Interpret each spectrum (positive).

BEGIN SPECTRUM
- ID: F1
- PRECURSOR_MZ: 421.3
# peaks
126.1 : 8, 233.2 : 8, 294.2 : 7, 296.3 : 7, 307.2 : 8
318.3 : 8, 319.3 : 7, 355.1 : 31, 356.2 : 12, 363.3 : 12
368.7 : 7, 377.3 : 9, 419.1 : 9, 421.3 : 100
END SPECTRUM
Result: Ion formula probably C23H46N2NaO3+. Another ion of the same compound would help confirm this. Elutes at 5.9 min.

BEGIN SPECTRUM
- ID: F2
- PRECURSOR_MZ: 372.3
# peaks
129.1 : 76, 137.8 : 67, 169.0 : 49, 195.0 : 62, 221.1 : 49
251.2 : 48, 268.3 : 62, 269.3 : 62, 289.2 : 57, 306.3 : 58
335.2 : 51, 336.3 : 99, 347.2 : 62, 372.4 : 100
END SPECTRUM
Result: Ion formula probably C22H46NO3+. A better scan would help confirm this. Elutes at 6.0 min.

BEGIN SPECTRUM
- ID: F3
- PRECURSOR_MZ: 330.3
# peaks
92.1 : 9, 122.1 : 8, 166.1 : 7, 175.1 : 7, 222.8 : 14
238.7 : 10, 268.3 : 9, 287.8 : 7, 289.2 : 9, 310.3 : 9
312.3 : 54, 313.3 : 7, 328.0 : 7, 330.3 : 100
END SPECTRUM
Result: Ion formula probably C20H44NO2+. A better scan would help confirm this. Elutes at 6.3 min.

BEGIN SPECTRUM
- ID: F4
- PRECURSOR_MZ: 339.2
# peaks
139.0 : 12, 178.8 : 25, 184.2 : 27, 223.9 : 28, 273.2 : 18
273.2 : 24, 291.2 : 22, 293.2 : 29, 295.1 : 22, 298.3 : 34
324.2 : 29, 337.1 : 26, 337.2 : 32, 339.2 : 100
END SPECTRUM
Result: Ion formula probably C18H36NaO4+. Another ion of the same compound would help confirm this. Elutes at 6.9 min.

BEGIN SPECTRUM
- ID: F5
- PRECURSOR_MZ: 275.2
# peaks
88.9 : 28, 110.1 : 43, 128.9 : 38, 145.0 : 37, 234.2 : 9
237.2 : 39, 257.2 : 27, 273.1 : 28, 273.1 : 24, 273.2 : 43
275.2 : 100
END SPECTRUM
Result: Ion formula probably C16H28NaO2+. Another ion of the same compound would help confirm this. Elutes at 7.0 min.

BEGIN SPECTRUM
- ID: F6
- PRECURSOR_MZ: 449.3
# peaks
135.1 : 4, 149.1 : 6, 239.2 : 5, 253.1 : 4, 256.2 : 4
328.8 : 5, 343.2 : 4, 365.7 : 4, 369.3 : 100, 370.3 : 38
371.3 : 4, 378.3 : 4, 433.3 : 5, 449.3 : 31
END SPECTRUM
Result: Likely 2-[2-(2-tetradecoxyethoxy)ethoxy]ethyl hydrogen sulfate, CCCCCCCCCCCCCCOCCOCCOCCOS(=O)(=O)O or a close isomer (C20H42O7S, [M+Na]+). Class: Organic sulfuric acids and derivatives. Elutes at 7.1 min.
Possible structures for C20H42O7S [M+Na]+ (probability): 0.75 2-[2-(2-tetradecoxyethoxy)ethoxy]ethyl hydrogen sulfate, CCCCCCCCCCCCCCOCCOCCOCCOS(=O)(=O)O; 0.25 something else

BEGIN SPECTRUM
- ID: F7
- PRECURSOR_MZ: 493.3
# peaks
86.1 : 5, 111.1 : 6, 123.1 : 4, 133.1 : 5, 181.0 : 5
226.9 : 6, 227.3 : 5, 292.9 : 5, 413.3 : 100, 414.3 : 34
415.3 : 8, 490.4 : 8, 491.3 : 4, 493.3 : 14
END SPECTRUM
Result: [M+Na]+ of C22H46O8S; a weak lead is CCCCCCCCCCCCCCOCCOCCOCCOCCOS(=O)(=O)O or something close to it. Class: Organic sulfuric acids and derivatives. A better scan would help confirm this. Elutes at 7.2 min.
Possible structures for C22H46O8S [M+Na]+ (probability): 0.66 CCCCCCCCCCCCCCOCCOCCOCCOCCOS(=O)(=O)O; 0.34 something else

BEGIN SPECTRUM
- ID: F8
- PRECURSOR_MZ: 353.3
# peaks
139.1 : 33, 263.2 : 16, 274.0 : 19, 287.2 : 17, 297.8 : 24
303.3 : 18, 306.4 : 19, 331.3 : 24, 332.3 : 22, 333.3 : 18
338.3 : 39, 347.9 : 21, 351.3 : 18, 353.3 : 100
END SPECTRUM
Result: Ion formula probably C19H38NaO4+. Another ion of the same compound would help confirm this. Elutes at 7.3 min.

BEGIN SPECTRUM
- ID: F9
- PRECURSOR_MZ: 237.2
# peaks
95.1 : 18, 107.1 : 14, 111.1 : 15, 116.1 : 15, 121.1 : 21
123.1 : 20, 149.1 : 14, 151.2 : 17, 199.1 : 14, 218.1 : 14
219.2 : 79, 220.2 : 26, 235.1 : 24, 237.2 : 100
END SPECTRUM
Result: Ion formula probably C16H29O+. A better scan would help confirm this. Elutes at 7.4 min.

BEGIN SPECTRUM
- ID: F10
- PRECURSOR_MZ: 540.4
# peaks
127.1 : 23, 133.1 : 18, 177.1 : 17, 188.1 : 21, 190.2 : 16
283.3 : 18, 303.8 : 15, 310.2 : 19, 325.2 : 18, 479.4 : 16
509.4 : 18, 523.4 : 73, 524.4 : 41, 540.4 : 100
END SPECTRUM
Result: Ion formula probably C28H62NO8+. A better scan would help confirm this. Elutes at 7.5 min.

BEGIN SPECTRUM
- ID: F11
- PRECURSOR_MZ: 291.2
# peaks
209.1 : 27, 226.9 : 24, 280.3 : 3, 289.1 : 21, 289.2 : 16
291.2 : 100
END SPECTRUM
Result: Ion formula probably C17H32NaO2+. Another ion of the same compound would help confirm this. Elutes at 7.7 min.

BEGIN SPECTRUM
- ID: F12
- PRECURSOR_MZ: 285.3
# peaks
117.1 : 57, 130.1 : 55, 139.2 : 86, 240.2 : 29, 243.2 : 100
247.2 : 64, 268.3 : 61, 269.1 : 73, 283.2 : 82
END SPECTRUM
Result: Ion formula probably C18H37O2+. A better scan would help confirm this. Elutes at 8.4 min.

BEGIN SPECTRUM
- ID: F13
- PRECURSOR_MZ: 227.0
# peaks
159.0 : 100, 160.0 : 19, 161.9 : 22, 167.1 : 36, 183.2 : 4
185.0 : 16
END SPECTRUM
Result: Likely inorganic or metal-containing ion. Elutes at 8.8 min.

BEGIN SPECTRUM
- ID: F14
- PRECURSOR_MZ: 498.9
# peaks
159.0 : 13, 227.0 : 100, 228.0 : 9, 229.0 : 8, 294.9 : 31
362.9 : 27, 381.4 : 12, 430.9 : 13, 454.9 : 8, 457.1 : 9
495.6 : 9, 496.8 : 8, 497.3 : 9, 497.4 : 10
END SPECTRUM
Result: Likely inorganic or metal-containing ion. Elutes at 9.1 min.

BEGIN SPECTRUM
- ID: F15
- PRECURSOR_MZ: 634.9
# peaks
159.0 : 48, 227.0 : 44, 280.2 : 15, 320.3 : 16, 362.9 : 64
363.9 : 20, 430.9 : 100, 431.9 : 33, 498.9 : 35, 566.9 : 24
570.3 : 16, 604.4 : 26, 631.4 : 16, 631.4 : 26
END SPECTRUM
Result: Likely inorganic or metal-containing ion. Elutes at 9.2 min.

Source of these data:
Organism or sample type: Homo sapiens
Mass spectrometer: maXis
Preparation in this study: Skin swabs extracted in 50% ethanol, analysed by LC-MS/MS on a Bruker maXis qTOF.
Study design: Skin swab samples were collected from 17 facial spots of one volunteer every day for 10 days to map the skin surface chemistry over time. Beauty products used by the subject were also analysed to relate skin molecules to product exposure.
This injection: material: facial skin swab; time: day 9
Title: 3D molecular analysis of skin surface Time Course -man-Face. MS/MS Data
